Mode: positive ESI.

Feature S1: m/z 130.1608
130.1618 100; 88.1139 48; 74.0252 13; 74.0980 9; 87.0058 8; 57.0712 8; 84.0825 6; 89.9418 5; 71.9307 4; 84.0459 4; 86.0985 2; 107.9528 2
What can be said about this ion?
Neutral losses: C3H6 to 88.1139, C4H8 to 74.0980. RT = 243 s

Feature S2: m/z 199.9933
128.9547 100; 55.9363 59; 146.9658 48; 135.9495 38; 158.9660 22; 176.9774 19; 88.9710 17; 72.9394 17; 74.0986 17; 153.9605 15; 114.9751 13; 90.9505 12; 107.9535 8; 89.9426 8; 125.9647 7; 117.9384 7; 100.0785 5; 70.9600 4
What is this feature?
Likely inorganic or metal-containing ion. RT = 244 s

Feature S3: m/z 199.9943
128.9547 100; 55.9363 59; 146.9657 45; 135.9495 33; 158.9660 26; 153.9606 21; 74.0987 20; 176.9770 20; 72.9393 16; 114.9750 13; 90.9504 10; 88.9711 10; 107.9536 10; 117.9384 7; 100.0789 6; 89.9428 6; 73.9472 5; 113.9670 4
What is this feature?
Likely inorganic or metal-containing ion. RT = 247 s

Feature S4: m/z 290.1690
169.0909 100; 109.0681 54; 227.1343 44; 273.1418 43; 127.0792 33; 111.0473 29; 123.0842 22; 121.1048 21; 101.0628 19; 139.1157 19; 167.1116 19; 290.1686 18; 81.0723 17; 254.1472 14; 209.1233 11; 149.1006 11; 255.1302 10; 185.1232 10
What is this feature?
Neutral losses: NH3 to 273.1418, 2 H2O to 254.1472. RT = 249 s

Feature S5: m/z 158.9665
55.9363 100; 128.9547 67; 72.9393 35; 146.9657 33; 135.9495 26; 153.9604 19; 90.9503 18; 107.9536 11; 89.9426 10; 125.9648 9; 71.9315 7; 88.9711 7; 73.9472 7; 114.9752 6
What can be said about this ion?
Likely inorganic or metal-containing ion. RT = 249 s

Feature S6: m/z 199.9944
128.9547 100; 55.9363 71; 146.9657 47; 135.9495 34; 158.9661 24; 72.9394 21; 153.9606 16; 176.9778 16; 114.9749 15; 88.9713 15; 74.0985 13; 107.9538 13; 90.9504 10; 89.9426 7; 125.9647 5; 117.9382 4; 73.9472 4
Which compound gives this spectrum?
Likely inorganic or metal-containing ion. RT = 253 s

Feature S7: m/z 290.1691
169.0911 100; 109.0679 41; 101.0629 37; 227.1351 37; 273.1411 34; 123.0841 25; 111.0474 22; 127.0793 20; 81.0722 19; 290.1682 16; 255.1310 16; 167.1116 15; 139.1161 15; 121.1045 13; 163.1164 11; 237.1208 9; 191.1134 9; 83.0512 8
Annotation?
Neutral losses: NH3 to 273.1411, H2O + NH3 to 255.1310. RT = 253 s

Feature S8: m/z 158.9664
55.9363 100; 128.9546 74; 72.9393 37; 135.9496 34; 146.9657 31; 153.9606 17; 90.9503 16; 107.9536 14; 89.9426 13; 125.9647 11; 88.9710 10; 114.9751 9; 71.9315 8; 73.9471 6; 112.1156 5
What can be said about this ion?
Likely inorganic or metal-containing ion. RT = 253 s

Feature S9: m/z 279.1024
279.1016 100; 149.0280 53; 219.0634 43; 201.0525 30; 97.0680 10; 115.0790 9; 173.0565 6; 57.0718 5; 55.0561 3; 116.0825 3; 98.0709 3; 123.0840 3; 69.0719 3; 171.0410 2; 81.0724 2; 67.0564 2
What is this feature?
Ion formula probably C10H19N2O5S+. The call may need more than this one scan. RT = 257 s

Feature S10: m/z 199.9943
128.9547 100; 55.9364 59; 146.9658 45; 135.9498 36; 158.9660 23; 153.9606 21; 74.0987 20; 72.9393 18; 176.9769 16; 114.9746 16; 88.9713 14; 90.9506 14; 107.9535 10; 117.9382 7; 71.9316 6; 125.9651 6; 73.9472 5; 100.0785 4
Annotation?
Likely inorganic or metal-containing ion. RT = 259 s

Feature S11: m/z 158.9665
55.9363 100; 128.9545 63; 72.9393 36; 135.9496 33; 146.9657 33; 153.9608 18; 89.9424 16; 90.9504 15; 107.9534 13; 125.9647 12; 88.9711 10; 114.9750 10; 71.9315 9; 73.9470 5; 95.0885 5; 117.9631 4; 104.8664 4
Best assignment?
Likely inorganic or metal-containing ion. RT = 260 s

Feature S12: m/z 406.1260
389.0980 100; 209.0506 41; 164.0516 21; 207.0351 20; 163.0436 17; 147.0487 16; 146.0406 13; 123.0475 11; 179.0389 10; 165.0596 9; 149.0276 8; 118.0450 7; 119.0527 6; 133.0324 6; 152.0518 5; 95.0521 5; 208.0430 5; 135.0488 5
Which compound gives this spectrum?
Neutral losses: NH3 to 389.0980. RT = 260 s

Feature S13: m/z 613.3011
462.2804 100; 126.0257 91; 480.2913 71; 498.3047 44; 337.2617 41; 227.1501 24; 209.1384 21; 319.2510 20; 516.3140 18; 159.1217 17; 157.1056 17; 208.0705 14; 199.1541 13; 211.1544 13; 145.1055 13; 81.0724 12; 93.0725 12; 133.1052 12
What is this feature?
Ion formula probably C33H42N4NaO6+. The call may need more than this one scan. RT = 262 s

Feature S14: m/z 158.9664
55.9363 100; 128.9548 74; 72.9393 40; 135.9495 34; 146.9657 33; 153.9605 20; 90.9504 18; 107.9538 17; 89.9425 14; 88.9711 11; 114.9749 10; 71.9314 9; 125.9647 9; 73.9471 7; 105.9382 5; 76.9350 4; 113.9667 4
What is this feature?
Likely inorganic or metal-containing ion. RT = 263 s

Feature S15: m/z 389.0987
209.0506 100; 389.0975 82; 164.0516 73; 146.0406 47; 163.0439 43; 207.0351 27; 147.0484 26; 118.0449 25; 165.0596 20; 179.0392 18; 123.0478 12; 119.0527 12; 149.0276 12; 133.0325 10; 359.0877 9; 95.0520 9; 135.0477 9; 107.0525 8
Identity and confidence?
Candidate ion formulas, none certain: C19H18FN2O4S+, score 0.56. If right, neutral C19H17FN2O4S, [M+H]+. Under C19H18FN2O4S+: assigned ions: 359.0877 C18H16FN2O3S+, 209.0506 C13H6FN2+, 164.0516 C9H7FNO+, 149.0276 C5H9O3S+, 147.0484 C6H11O2S+, 146.0406 C9H5FN+, 135.0477 C5H11O2S+, 133.0325 C5H9O2S+, 123.0478 C4H11O2S+, 119.0527 C5H11OS+, 107.0525 C4H11OS+. RT = 266 s

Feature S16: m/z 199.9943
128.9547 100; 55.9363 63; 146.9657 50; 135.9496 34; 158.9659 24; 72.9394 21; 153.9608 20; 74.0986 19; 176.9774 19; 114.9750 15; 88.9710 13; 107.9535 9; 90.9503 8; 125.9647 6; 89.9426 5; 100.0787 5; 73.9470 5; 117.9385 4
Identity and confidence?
Likely inorganic or metal-containing ion. RT = 268 s

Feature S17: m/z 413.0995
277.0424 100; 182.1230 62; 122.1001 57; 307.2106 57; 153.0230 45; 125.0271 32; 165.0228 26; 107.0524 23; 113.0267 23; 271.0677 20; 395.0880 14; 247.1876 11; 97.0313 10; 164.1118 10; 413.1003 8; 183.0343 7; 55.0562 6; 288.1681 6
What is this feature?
Likely metal adduct ion. RT = 268 s

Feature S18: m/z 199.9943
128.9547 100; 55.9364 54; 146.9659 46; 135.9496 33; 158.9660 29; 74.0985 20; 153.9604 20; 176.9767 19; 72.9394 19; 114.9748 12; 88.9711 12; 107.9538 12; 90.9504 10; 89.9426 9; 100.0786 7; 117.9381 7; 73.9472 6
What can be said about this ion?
Likely inorganic or metal-containing ion. RT = 272 s

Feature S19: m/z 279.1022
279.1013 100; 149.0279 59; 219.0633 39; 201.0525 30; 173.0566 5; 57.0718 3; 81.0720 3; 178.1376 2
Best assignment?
Ion formula probably C10H19N2O5S+. The call may need more than this one scan. RT = 273 s

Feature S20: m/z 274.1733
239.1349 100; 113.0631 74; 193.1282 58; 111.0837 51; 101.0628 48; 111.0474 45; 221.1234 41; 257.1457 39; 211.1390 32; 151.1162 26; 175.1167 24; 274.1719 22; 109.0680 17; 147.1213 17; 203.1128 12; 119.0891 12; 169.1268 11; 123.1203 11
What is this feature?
Neutral losses: NH3 to 257.1457, H2O + NH3 to 239.1349. RT = 275 s

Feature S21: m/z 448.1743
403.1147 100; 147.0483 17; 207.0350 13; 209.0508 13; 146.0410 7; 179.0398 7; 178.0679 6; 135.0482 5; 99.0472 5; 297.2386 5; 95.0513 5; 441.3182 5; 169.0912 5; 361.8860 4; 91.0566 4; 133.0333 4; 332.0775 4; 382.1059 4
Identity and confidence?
Ion formula probably C24H27NNaO6+. Another ion of the same compound would help confirm this. RT = 281 s.
Assigned peaks: 403.1147 C22H20NaO6+ loss of C2H7N

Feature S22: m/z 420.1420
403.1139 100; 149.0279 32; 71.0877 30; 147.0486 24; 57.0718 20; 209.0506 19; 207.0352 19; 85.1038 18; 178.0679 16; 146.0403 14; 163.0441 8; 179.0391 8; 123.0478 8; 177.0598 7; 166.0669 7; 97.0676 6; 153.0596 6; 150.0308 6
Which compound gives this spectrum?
Neutral losses: NH3 to 403.1139. RT = 283 s

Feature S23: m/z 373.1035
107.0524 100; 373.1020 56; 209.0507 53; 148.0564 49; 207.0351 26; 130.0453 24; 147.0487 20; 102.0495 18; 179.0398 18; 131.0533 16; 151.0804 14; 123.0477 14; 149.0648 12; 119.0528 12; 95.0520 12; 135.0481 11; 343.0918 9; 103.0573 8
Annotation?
Candidate ion formulas, none certain: C19H18FN2O3S+, score 0.64. If right, neutral C19H17FN2O3S, [M+H]+. Under C19H18FN2O3S+: peaks explained: 343.0918 C18H16FN2O2S+, 209.0507 C13H6FN2+, 148.0564 C9H7FN+, 135.0481 C5H11O2S+, 131.0533 C6H11OS+, 123.0477 C4H11O2S+, 119.0528 C5H11OS+, 107.0524 C4H11OS+, 103.0573 C5H11S+. RT = 284 s

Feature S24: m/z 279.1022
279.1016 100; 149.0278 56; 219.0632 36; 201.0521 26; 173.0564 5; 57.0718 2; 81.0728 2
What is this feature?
Ion formula probably C10H19N2O5S+. The call may need more than this one scan. RT = 286 s

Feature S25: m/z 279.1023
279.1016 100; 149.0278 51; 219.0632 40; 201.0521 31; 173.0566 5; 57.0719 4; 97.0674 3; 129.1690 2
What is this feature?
Ion formula probably C10H19N2O5S+. The call may need more than this one scan. RT = 290 s

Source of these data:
Species: Mus musculus
MS platform: Q Exactive
Study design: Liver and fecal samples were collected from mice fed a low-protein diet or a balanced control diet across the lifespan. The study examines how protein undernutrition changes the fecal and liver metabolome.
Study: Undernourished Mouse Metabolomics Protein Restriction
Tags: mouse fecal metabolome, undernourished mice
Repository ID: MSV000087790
